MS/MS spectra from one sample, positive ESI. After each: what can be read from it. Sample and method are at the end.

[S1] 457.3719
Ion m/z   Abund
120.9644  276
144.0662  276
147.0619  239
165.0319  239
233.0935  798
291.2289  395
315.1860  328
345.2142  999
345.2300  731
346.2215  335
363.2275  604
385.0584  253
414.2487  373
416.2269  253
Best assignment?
Tentative composition C30H49O3+. Elutes at 16.5 min.

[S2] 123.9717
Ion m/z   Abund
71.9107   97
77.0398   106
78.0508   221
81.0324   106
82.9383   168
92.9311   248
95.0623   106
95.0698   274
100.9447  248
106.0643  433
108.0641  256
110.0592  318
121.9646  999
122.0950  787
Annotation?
Unknown. Elutes at 16.9 min.

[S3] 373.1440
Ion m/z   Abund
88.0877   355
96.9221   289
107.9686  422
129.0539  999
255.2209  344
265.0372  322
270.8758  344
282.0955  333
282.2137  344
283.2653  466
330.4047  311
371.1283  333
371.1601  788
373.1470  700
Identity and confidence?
By mass alone: 88.0877 C3H10N3+. Elutes at 16.9 min.

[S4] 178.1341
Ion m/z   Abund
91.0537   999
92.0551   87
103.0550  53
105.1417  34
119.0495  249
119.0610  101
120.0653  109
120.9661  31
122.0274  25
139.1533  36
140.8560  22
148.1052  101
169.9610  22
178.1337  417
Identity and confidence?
[M+H]+ of C10H15N3; best candidate, uncertain: Bethanidine, CN=C(NC)NCc1ccccc1. Elutes at 16.8 min.
Structure candidates for C10H15N3 [M+H]+, most likely first: Bethanidine, CN=C(NC)NCc1ccccc1 54%; something else 46%
Peak assignments: 178.1337 C10H16N3+ (precursor); 119.0610 C7H7N2+; 103.0550 C8H7+; 91.0537 C7H7+

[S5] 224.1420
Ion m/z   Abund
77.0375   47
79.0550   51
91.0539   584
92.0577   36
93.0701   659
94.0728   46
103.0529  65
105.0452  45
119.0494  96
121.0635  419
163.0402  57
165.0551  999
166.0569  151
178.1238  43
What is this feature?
Ranked ion formulas (unconfirmed): C11H18N3O2+ (80% of fragment height). By mass alone: 79.0550 C6H7+. Elutes at 16.9 min.

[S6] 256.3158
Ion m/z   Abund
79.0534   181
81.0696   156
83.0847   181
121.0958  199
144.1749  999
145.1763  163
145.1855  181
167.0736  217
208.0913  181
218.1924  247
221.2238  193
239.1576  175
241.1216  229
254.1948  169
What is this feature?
Unassigned. Elutes at 16.7 min.

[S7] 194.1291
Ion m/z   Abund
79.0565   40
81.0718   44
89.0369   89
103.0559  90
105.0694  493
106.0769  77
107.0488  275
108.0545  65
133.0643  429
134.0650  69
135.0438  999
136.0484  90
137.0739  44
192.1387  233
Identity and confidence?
Tentative composition C10H16N3O+. This scan alone may not settle the call. Elutes at 16.8 min.

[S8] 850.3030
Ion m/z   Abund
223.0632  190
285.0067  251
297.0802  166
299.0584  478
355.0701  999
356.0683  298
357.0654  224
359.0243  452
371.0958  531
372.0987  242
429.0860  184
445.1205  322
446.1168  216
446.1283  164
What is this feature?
Likely siloxane background ion. Elutes at 16.7 min.

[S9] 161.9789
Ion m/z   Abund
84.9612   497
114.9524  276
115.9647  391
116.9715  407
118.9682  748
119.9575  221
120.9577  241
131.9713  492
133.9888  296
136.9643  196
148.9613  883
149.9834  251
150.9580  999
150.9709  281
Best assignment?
Likely inorganic or metal-containing ion. This scan alone may not settle the call. Elutes at 17.0 min.

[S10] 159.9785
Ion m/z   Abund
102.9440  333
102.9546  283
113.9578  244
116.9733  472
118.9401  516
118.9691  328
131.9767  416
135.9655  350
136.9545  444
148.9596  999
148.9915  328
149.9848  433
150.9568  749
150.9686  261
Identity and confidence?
No confident match or formula. Elutes at 17.0 min.

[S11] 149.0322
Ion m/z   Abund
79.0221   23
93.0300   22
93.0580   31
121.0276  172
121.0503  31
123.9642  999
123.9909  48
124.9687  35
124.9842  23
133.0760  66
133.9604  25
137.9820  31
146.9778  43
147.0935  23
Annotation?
Likely inorganic or metal-containing ion. Elutes at 16.6 min.

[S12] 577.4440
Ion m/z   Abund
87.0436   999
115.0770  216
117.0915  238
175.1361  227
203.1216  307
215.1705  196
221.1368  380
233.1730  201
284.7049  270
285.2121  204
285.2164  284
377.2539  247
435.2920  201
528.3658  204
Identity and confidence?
By mass alone: 115.0770 C6H11O2+, 87.0436 C4H7O2+. Elutes at 16.4 min.

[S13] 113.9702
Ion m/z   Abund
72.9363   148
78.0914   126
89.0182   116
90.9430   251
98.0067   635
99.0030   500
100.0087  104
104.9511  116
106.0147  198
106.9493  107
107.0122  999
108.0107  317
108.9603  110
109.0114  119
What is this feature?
Likely inorganic or metal-containing ion. This scan alone may not settle the call. Elutes at 17.0 min.

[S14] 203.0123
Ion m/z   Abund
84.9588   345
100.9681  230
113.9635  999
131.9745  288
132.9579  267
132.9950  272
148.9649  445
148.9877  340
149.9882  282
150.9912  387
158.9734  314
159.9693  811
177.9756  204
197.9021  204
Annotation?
Ranked ion formulas (unconfirmed): C6H7N2O4S+ (60% of fragment height). Elutes at 17.1 min.

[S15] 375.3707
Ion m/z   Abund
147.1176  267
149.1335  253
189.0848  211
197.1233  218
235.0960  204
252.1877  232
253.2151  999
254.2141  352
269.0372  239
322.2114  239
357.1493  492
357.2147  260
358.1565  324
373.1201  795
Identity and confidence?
By mass alone: 149.1335 C11H17+. Elutes at 16.8 min.
